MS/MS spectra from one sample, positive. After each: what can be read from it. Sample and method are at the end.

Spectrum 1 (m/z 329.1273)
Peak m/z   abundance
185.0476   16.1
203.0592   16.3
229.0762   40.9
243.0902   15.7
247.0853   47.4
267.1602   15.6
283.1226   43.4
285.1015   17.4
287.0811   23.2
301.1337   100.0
Mass differences fit CO to 301.1337, C3H6 to 287.0811, CH2O2 to 283.1226. Formula candidates: C12H27O6P2+ (score 0.14, explains 88%). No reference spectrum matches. Observed at 201 s.

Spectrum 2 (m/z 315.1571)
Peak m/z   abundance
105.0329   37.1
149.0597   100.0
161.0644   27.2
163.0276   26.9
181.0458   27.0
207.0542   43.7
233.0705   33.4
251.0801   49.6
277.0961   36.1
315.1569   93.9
Ion formula probably C19H23O4+. Much of the strong signal is not assigned to this ion. Observed at 202 s.

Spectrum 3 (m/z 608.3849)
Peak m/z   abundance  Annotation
89.0600    56.2       C4H9O2+ from *CCOCCO
133.0862   100.0      C6H13O3+ from *CCOCCOCCO
134.0897   7.3
177.1125   45.9       C8H17O4+ from *CCOCCOCCOCCO
221.1398   9.0        C10H21O5+ from *CCOCCOCCOCCOCCO
267.1568   94.9       C15H23O4+
268.1612   10.8
365.1382   13.6
591.3583   25.2       C26H55O14+ (loss of NH3)
608.3844   9.9        C26H58NO14+ (precursor)
[M+NH4]+ of C26H54O14, probably HO-PEG13-OH, OCCOCCOCCOCCOCCOCCOCCOCCOCCOCCOCCOCCOCCO. Class: Organooxygen compounds. Estimated probability 0.72. Observed at 203 s.
Possible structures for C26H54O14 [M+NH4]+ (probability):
- HO-PEG13-OH, OCCOCCOCCOCCOCCOCCOCCOCCOCCOCCOCCOCCOCCO: 72%
- other: 28%

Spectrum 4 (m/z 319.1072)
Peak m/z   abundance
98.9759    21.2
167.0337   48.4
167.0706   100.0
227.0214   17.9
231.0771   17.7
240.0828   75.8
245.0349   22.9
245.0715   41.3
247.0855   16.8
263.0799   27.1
Formula: undetermined. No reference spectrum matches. Observed at 206 s.

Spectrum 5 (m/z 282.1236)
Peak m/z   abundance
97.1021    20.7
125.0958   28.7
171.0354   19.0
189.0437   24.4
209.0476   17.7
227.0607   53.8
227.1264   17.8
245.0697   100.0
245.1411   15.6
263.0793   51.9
Fragments with one fitting formula: 97.1021 C7H13+. Formula candidates: C16H16N3O2+ (score 0.15, explains 44%). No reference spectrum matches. Observed at 206 s.

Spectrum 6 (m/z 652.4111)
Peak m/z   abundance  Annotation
89.0593    29.7       C4H9O2+
133.0855   56.8       C6H13O3+
177.1125   27.1       C8H17O4+
307.1524   21.3       C17H23O5+
337.1057   100.0
338.1100   12.7
351.1776   8.4
367.2112   12.3
635.3864   12.3       C28H59O15+ (loss of NH3)
652.4148   8.1        C28H62NO15+ (precursor)
Composition C28H62NO15+; not identified further. Class: Organooxygen compounds. Estimated probability 0.98. Observed at 208 s.

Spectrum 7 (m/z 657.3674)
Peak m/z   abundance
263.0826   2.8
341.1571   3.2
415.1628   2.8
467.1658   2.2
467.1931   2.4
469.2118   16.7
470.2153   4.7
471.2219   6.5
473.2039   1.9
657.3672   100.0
Composition C28H58NaO15+; not identified further. Another ion of the same compound would help confirm this. Observed at 209 s.

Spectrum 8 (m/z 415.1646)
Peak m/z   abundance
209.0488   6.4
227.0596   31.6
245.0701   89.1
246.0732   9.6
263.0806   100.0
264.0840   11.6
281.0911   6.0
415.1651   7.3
Formula candidates: C17H27N4O6S+ (score 0.10, explains 100%). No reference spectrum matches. Observed at 212 s.

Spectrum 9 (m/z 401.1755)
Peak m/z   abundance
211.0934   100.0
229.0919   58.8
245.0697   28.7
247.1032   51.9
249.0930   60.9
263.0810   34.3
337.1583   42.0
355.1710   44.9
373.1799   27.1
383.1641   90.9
Mass differences fit H2O to 383.1641, CO to 373.1799, CH2O2 to 355.1710, CH2O2 + H2O to 337.1583. Formula candidates: C18H29N2O6S+ (score 0.26, explains 89%). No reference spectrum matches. Observed at 213 s.

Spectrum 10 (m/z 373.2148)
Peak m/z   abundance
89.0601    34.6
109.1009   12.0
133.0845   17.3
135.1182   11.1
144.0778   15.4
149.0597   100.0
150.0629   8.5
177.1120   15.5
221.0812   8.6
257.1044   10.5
Fragments with one fitting formula: 135.1182 C10H15+, 89.0601 C4H9O2+. Possible markers: 89.0601 (polyethylene glycol unit). Formula: undetermined. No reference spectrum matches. Observed at 216 s.

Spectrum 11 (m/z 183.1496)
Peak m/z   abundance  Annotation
72.0813    100.0      C4H10N+
98.9857    8.0
133.0168   6.8
139.0302   10.5
141.0218   12.1
155.0368   7.0
156.9749   10.7
174.9842   12.7
175.0279   11.2
176.9802   12.4
Ion formula probably C10H19N2O+. Estimated probability 0.56. Observed at 217 s.

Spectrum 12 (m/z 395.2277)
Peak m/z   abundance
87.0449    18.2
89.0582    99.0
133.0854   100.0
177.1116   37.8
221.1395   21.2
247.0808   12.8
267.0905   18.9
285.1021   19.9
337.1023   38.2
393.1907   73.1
Fragments with one fitting formula: 89.0582 C4H9O2+, 87.0449 C4H7O2+. Possible markers: 89.0582 (polyethylene glycol unit). Formula: undetermined. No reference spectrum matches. Observed at 219 s.

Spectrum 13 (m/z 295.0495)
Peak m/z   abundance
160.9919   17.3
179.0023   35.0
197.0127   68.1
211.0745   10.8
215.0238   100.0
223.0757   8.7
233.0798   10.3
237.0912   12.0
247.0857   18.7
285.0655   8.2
Likely metal adduct ion. Estimated probability 0.59. Observed at 224 s.

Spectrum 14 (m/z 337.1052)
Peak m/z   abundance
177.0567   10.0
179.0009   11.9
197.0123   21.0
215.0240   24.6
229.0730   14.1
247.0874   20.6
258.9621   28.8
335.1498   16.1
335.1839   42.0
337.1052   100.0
Ion formula probably C18H18NaO5+. This scan alone may not settle the call. Observed at 225 s.

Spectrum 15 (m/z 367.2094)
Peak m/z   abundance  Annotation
233.1149   5.7        C12H18NaO3+
251.1261   83.8       C12H20NaO4+
252.1289   9.3
291.1579   5.6
293.1372   15.9       C14H22NaO5+ (loss of C4H10O)
309.1698   11.3
349.2001   22.2       C18H30NaO5+ (loss of H2O)
365.1400   11.1
365.1944   40.0
367.2103   100.0      C18H32NaO6+ (precursor)
Ion formula probably C18H32NaO6+. Estimated probability 0.51. Observed at 228 s.

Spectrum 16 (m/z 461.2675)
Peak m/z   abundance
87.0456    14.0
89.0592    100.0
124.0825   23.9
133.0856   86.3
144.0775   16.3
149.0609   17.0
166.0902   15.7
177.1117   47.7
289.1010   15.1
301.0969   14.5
Fragments with one fitting formula: 89.0592 C4H9O2+, 87.0456 C4H7O2+. Possible markers: 89.0592 (polyethylene glycol unit). Formula: undetermined. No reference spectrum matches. Observed at 229 s.

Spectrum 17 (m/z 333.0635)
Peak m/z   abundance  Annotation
105.0339   12.9       C7H5O+
149.0597   38.7       C9H9O2+
207.0548   15.6
229.0752   26.6
247.0861   35.4
251.0816   16.2
317.1758   13.2
331.1539   12.7
331.2097   13.3
333.0625   100.0      C12H14N4NaO4S+ (precursor)
Likely Sulfadimethoxine, COc1cc(NS(=O)(=O)c2ccc(N)cc2)nc(OC)n1 or a close isomer (C12H14N4O4S, [M+Na]+). Class: Benzene and substituted derivatives. This scan alone may not settle the call. Estimated probability 0.70. Observed at 230 s.
Possible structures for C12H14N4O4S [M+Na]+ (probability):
- Sulfadimethoxine, COc1cc(NS(=O)(=O)c2ccc(N)cc2)nc(OC)n1: 23%
- other: 77%

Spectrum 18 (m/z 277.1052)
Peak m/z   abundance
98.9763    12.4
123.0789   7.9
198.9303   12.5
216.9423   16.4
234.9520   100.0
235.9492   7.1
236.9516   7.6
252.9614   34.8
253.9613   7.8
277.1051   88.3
Likely inorganic or metal-containing ion. This scan alone may not settle the call. Estimated probability 0.78. Observed at 235 s.

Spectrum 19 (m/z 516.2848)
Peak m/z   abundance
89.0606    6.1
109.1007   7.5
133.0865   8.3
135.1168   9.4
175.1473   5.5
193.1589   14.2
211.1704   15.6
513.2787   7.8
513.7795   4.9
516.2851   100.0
Fragments with one fitting formula: 89.0606 C4H9O2+. Possible markers: 89.0606 (polyethylene glycol unit). Formula: undetermined. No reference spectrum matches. Observed at 235 s.

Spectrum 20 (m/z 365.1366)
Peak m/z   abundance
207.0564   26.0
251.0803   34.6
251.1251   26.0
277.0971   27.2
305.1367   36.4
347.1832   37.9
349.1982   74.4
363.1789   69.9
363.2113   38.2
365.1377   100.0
Ion formula probably C20H22NaO5+. Another ion of the same compound would help confirm this. Observed at 235 s.

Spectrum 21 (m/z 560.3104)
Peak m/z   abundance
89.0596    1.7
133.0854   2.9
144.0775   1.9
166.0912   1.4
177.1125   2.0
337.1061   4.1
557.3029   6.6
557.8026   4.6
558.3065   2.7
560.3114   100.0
Ion formula probably C27H46NO11+. This scan alone may not settle the call. Observed at 238 s.

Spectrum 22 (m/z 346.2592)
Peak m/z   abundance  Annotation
60.0457    49.0
107.0487   100.0      C7H7O+
109.1006   57.1       C8H13+
125.0948   49.2       C8H13O+
142.1225   58.4
155.1072   79.6       C9H15O2+
160.1336   73.4       C8H18NO2+
173.1179   53.2       C9H17O3+
196.1330   71.8
346.2575   41.8       C18H36NO5+ (precursor)
Ion formula probably C18H36NO5+. Estimated probability 0.83. Observed at 243 s.

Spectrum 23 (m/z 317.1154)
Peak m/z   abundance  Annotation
98.9751    42.1
105.0342   37.0       C7H5O+
107.0490   92.0       C7H7O+
116.9872   19.0
149.0599   100.0      C9H9O2+
158.9976   21.7
177.0076   22.9
201.0078   24.0
219.0184   17.8       C12H8ClO2+ (loss of C3H14O3)
249.0284   17.3
Ion C15H22ClO5+, likely [M+H]+ of C15H21ClO5; structure open. Estimated probability 0.82. Observed at 244 s.
Possible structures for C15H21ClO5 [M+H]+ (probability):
- 2-[2-[2-(2-chloroethoxy)ethoxy]ethoxy]ethyl benzoate, O=C(OCCOCCOCCOCCCl)c1ccccc1 (in silico): 13%
- other: 87%

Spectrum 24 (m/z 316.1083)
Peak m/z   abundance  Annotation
85.0286    5.3
98.9753    9.6
105.0338   40.7       C7H5O+
107.0495   8.1        C7H7O+
149.0604   100.0
150.0646   12.2
158.9956   6.6
177.0080   6.0
211.0751   8.4
219.0191   6.2
Ion formula probably C19H16FNNaO+. Another ion of the same compound would help confirm this. Estimated probability 0.58. Observed at 246 s.

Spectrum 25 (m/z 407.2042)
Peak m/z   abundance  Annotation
219.1486   19.2
233.1164   13.4
237.1598   46.2
251.1256   100.0
252.1268   11.5
293.1344   27.7       C14H22NaO5+
389.1922   9.1        C20H30NaO6+ (loss of H2O)
405.1874   32.6
405.2230   26.1
407.2050   90.7       C20H32NaO7+ (precursor)
Ion C20H32NaO7+, likely [M+Na]+ of C20H32O7; structure open. This scan alone may not settle the call. Estimated probability 0.77. Observed at 250 s.

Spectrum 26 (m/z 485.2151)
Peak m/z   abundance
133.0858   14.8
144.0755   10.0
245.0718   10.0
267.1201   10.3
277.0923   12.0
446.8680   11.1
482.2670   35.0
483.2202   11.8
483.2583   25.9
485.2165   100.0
Ion formula probably C25H34NaO8+. Another ion of the same compound would help confirm this. Observed at 252 s.

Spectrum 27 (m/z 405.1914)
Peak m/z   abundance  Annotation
125.0589   14.8       C7H9O2+
125.0969   31.4       C8H13O+
163.0767   16.1       C10H11O2+
213.1129   21.3       C11H17O4+
227.1272   23.3       C12H19O4+
245.1393   14.1       C12H21O5+
249.1137   15.4       C14H17O4+
403.1740   26.4
403.2139   27.1
405.1906   100.0      C22H29O7+ (precursor)
Ion formula probably C22H29O7+. Estimated probability 0.57. Observed at 263 s.

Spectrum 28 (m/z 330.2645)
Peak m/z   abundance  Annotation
97.1027    7.1        C7H13+
109.1001   11.1       C8H13+
142.1595   11.7       C9H20N+
144.1382   100.0      C8H18NO+
145.1406   6.8
149.0597   27.5       C9H9O2+
158.1542   6.6        C9H20NO+
166.1236   17.5       C10H16NO+
184.1328   42.5       C10H18NO2+
202.1453   6.0        C10H20NO3+
Composition C18H36NO4+; not identified further. This scan alone may not settle the call. Estimated probability 0.92. Observed at 264 s.

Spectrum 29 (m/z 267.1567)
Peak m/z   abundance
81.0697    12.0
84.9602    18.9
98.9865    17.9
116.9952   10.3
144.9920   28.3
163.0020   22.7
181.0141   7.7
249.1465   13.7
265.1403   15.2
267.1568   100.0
Ion C13H24NaO4+, likely [M+Na]+ of C13H24O4; structure open. Observed at 264 s.

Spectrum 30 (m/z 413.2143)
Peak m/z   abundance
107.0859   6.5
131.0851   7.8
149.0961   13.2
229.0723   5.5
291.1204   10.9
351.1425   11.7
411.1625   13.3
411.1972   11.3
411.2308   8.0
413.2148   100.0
Ion formula probably C19H34NaO8+. Another ion of the same compound would help confirm this. Observed at 265 s.

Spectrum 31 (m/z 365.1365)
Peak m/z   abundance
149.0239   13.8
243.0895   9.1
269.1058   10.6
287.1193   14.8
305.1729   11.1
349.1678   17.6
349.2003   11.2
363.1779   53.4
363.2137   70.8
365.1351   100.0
Composition C20H22NaO5+; not identified further. Another ion of the same compound would help confirm this. Observed at 268 s.

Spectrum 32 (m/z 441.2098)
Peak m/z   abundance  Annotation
197.0778   4.8        C8H14NaO4+
211.0948   11.0
245.1372   4.9
253.1043   7.3
261.1087   6.7        C13H18NaO4+
267.1206   9.0
369.1505   6.6
438.2903   6.1
439.2310   5.5
441.2093   100.0      C20H34NaO9+ (precursor)
Ion C20H34NaO9+, likely [M+Na]+ of C20H34O9; structure open. This scan alone may not settle the call. Estimated probability 0.79. Observed at 274 s.

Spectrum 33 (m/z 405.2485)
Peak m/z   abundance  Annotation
97.1018    62.0       C7H13+
107.0854   52.5       C8H11+
125.0955   96.1       C8H13O+
163.0747   39.7       C10H11O2+
189.1118   58.2       C9H17O4+
217.1408   42.2
227.1281   46.0       C12H19O4+
245.1384   67.2       C12H21O5+
293.2131   51.6       C18H29O3+
403.2118   100.0
Composition C20H37O8+; not identified further. Estimated probability 0.98. Observed at 283 s.

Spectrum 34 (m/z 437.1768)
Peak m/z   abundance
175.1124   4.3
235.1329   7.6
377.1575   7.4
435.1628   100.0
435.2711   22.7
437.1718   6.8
Ion C20H30NaO9+, likely [M+Na]+ of C20H30O9; structure open. Observed at 284 s.

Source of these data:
Organism: Homo sapiens
Mass spectrometer: impact
This injection: method: C18 RP-UHPLC, positive mode, Bruker Maxis Impact
Project: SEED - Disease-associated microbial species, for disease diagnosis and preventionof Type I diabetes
